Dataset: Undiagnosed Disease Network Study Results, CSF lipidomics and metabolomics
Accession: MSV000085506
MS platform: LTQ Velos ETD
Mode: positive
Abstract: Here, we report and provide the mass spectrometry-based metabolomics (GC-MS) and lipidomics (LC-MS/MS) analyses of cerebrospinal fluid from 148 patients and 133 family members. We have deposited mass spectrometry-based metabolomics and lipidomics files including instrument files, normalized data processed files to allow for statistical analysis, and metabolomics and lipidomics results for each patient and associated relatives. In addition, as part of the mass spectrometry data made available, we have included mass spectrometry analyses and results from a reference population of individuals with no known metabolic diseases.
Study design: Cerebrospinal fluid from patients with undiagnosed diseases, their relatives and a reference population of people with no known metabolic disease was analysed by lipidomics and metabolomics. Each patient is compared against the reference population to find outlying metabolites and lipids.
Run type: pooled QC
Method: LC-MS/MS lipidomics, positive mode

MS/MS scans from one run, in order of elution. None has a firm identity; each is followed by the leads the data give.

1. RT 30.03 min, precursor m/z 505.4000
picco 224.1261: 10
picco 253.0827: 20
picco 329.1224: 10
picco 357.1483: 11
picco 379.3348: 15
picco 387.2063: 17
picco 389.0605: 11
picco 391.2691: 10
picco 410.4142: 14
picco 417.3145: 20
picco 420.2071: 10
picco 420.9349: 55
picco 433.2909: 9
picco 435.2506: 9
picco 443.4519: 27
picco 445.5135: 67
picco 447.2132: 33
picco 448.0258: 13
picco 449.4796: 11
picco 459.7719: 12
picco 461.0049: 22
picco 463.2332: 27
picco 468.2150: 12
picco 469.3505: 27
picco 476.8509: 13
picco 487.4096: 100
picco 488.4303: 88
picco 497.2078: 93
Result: Tentative composition C30H53N2O4+. A better scan would help confirm this. Some main peaks are unassigned, so the spectrum may be mixed.

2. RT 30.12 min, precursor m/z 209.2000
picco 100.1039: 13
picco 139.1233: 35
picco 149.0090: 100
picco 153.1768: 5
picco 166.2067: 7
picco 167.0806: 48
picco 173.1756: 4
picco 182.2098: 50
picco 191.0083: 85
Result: Reads as siloxane background ion. A better scan would help confirm this.

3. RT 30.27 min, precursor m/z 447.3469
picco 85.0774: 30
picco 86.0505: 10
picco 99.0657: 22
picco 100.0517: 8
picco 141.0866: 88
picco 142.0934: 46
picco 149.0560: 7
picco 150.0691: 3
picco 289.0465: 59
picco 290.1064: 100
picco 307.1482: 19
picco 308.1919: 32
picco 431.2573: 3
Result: Tentative composition C28H47O4+. Some main peaks are unassigned, so the spectrum may be mixed.

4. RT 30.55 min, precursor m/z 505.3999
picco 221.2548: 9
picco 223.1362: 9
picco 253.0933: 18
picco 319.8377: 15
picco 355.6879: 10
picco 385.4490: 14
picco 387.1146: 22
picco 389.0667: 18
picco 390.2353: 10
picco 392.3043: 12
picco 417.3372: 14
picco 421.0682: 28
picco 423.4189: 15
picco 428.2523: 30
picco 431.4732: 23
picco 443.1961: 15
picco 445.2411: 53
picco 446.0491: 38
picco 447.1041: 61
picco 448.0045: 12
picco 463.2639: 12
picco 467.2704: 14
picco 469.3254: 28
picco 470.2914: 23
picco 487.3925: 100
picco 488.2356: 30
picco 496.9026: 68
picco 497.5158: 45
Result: Tentative composition C30H53N2O4+. A better scan would help confirm this. Some main peaks are unassigned, so the spectrum may be mixed.

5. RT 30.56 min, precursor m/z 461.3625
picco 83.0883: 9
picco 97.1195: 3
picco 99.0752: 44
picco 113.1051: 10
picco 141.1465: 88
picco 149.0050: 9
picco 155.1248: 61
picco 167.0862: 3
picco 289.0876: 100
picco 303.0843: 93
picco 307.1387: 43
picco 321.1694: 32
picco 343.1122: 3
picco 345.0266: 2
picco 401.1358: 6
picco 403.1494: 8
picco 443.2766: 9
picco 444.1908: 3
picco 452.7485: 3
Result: Tentative composition C29H49O4+. This ion alone may not settle the call. Some main peaks are unassigned, so the spectrum may be mixed.

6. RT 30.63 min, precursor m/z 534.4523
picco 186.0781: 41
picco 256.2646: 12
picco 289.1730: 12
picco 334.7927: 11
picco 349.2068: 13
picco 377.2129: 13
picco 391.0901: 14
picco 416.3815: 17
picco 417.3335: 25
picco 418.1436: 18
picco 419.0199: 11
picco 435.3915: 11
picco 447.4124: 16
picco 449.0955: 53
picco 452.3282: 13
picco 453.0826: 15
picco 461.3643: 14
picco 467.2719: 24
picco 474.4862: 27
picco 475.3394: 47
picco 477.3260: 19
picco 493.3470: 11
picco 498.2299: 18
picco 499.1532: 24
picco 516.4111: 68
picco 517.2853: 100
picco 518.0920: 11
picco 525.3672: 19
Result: Tentative composition C33H60NO4+. A better scan would help confirm this.

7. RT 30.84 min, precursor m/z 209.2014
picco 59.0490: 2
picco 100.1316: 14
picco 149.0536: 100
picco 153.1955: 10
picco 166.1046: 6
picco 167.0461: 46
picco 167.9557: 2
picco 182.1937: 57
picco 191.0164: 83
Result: Reads as siloxane background ion. A better scan would help confirm this.

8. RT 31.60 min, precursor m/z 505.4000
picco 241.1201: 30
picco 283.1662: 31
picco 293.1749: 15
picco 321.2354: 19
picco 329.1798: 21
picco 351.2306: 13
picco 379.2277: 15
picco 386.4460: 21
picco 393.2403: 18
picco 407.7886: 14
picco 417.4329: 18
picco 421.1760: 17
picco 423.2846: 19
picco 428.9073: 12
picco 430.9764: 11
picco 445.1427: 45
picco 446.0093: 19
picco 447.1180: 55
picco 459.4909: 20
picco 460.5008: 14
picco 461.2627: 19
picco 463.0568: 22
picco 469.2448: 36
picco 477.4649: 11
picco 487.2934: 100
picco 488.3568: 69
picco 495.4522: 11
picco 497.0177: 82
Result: Tentative composition C30H53N2O4+. A better scan would help confirm this. Some main peaks are unassigned, so the spectrum may be mixed.
